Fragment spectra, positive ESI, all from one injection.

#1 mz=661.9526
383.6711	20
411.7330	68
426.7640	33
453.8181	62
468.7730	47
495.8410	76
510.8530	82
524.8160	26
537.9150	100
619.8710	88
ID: Reads as inorganic or metal-containing ion. Confidence 0.65. Retention 43.4 min.

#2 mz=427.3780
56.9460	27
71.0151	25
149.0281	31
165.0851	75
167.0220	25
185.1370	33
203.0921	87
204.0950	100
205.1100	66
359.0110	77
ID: Ion formula C26H51O4+; adduct and structure open. A better scan would help confirm this. Some main peaks are unassigned, so the spectrum may be mixed. Retention 43.4 min.

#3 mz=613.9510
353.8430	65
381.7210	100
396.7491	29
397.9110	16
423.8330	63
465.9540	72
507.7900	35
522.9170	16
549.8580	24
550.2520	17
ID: Reads as inorganic or metal-containing ion. Confidence 0.65. Retention 43.4 min.

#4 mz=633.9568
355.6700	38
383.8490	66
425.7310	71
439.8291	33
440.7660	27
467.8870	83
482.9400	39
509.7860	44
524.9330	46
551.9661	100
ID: Reads as inorganic or metal-containing ion. Confidence 0.65. Retention 43.4 min.

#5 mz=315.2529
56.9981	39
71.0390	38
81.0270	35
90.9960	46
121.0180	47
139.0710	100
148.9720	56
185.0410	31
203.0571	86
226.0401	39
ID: Best ion formula, uncertain: C18H35O4+. Some main peaks are unassigned, so the spectrum may be mixed. Retention 43.4 min.

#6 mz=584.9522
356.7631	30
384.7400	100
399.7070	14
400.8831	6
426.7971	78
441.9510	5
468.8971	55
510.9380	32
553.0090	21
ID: Reads as inorganic or metal-containing ion. Confidence 0.65. Retention 43.4 min.

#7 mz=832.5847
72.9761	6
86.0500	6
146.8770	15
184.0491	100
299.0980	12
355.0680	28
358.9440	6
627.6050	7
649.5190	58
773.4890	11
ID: Best ion formula, uncertain: C48H83NO8P+. A better scan would help confirm this. Confidence 0.81. Retention 43.4 min.
Peak assignments: 649.5190 C43H69O4+; 627.6050 C43H79O2+

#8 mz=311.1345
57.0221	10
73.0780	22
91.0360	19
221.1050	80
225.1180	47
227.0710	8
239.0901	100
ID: Reads as siloxane background ion. A better scan would help confirm this. Confidence 0.93. Retention 43.4 min.

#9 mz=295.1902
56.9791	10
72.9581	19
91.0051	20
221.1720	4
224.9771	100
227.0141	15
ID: Reads as siloxane background ion. A better scan would help confirm this. Confidence 0.93. Retention 43.4 min.

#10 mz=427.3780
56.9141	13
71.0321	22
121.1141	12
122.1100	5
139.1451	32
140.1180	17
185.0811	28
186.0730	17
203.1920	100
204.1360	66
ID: Ion formula C26H51O4+; adduct and structure open. A better scan would help confirm this. Some main peaks are unassigned, so the spectrum may be mixed. Retention 43.4 min.

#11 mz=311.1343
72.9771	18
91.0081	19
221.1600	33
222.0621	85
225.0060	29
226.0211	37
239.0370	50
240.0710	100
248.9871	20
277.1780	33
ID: Reads as siloxane background ion. A better scan would help confirm this. Confidence 0.93. Retention 43.4 min.

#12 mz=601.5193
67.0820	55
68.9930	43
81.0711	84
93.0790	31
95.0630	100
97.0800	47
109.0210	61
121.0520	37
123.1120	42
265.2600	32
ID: Best ion formula, uncertain: C39H69O4+. Retention 43.4 min.

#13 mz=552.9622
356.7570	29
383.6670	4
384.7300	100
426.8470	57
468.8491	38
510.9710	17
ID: Reads as inorganic or metal-containing ion. Confidence 0.65. Retention 43.4 min.

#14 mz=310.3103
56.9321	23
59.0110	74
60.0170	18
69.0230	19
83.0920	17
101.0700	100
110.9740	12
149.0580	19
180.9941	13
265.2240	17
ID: Best ion formula, uncertain: C20H40NO+. Some main peaks are unassigned, so the spectrum may be mixed. Retention 43.4 min.

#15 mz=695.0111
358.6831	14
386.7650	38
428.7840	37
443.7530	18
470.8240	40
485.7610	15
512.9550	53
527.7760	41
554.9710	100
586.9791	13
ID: Reads as inorganic or metal-containing ion. Confidence 0.65. Retention 43.4 min.

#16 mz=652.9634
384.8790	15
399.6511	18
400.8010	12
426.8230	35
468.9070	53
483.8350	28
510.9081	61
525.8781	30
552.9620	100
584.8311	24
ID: Reads as inorganic or metal-containing ion. Confidence 0.65. Retention 43.4 min.

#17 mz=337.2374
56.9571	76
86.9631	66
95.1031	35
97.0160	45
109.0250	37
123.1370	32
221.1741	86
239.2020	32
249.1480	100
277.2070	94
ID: Ion formula C20H33O4+; adduct and structure open. Some main peaks are unassigned, so the spectrum may be mixed. Retention 43.4 min.

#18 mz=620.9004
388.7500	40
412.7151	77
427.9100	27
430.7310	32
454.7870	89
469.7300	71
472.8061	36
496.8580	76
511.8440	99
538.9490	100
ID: Reads as inorganic or metal-containing ion. Confidence 0.65. Retention 43.4 min.

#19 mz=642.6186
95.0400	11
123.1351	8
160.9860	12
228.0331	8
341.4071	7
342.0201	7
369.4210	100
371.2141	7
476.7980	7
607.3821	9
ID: Best ion formula, uncertain: C43H80NO2+. Some main peaks are unassigned, so the spectrum may be mixed. Retention 43.5 min.

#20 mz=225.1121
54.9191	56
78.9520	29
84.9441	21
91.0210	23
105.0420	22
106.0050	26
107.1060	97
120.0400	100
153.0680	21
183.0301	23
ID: Ion formula C12H17O4+; adduct and structure open. A better scan would help confirm this. Some main peaks are unassigned, so the spectrum may be mixed. Retention 43.4 min.

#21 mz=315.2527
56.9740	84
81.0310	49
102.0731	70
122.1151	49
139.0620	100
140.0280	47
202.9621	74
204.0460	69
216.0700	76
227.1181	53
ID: Best ion formula, uncertain: C18H35O4+. Some main peaks are unassigned, so the spectrum may be mixed. Retention 43.4 min.

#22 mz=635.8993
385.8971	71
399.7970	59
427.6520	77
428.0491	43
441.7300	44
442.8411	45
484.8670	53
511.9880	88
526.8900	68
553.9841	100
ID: Reads as inorganic or metal-containing ion. Confidence 0.65. Retention 43.5 min.

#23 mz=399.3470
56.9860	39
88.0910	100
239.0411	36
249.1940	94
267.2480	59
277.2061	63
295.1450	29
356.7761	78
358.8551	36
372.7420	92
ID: Best ion formula, uncertain: C24H47O4+. Some main peaks are unassigned, so the spectrum may be mixed. Retention 43.4 min.

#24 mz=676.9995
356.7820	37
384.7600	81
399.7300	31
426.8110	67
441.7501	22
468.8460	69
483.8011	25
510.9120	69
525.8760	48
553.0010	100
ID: Reads as inorganic or metal-containing ion. Confidence 0.65. Retention 43.5 min.

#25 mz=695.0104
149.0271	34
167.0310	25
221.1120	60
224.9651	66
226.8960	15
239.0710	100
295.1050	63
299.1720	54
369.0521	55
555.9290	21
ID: Reads as inorganic or metal-containing ion. A better scan would help confirm this. Confidence 0.76. Retention 43.4 min.

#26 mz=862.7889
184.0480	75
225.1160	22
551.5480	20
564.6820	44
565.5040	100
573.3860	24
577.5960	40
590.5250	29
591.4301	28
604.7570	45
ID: Best ion formula, uncertain: C54H104NO6+. A better scan would help confirm this. Retention 43.4 min.

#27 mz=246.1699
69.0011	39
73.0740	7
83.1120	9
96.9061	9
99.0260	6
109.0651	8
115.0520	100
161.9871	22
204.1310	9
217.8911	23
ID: Best ion formula, uncertain: C12H24NO4+. Some main peaks are unassigned, so the spectrum may be mixed. Retention 43.4 min.

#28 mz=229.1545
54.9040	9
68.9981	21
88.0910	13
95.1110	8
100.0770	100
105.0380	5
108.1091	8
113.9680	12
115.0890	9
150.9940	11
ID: Best ion formula, uncertain: C11H21N2O3+. A better scan would help confirm this. Retention 43.4 min.

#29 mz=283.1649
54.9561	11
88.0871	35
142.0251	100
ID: Best ion formula, uncertain: C14H23N2O4+. A better scan would help confirm this. Confidence 0.73. Retention 43.5 min.
Ranked candidates for C7H11NO2 [2M+H]+: 1-morpholin-4-ylprop-2-en-1-one, C=CC(=O)N1CCOCC1: 0.24; not listed: 0.76
Peak assignments: 142.0251 C6H6O4+•

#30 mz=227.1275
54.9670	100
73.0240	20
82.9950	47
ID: Ion formula C12H19O4+; adduct and structure open. A better scan would help confirm this. Some main peaks are unassigned, so the spectrum may be mixed. Retention 43.4 min.

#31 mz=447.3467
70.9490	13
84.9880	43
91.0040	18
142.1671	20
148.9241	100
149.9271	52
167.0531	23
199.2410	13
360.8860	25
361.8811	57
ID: Best ion formula, uncertain: C28H47O4+. Some main peaks are unassigned, so the spectrum may be mixed. Retention 43.4 min.

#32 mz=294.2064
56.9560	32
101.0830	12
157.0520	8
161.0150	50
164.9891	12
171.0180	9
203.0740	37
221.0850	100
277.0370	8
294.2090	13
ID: Best ion formula, uncertain: C17H28NO3+. Some main peaks are unassigned, so the spectrum may be mixed. Retention 43.4 min.

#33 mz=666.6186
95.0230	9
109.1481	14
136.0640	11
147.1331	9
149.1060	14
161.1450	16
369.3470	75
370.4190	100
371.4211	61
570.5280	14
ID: Best ion formula, uncertain: C45H80NO2+. Retention 43.4 min.

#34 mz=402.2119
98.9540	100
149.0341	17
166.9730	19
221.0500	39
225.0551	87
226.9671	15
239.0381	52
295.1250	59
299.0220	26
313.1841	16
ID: Reads as siloxane background ion. A better scan would help confirm this. Confidence 0.93. Retention 43.5 min.

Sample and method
Sample origin: Homo sapiens
Acquired on: Orbitrap Eclipse
Preparation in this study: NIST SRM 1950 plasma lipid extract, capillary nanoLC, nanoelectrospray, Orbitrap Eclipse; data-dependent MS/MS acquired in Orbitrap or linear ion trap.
Method: MS/MS in quadrupole linear ion trap
Material: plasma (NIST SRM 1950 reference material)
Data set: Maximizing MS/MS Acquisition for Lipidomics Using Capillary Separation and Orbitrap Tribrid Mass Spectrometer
